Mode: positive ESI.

{"id": "S1", "pepmass": 666.6412, "mz": [252.2683,264.2700,265.2727,282.2758,312.2872,522.4896,523.4908,524.5045,525.5069,630.6183], "abundance": [224,867,172,145,131,570,236,999,344,98], "label": ["C17H34N+","C18H34N+","","","","C33H64NO3+","","C33H66NO3+","","C42H80NO2+ (loss of 2 H2O)"]}
Probably Cer 42:1;O3, C42H83NO4, as [M+H]+. Retention time: 406 s.

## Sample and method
Species: Prevotella melaninogenica
Instrument: maXis
Preparation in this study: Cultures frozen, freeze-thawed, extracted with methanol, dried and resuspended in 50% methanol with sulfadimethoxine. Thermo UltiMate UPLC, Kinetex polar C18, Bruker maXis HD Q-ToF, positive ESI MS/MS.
Material: bacterial culture
Extract: methanol
Medium: fecal culture medium with bile salts
Method: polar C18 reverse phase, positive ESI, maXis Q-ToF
Strain: Prevotella melaninogenica D18
Time: 72 h anaerobic incubation
Data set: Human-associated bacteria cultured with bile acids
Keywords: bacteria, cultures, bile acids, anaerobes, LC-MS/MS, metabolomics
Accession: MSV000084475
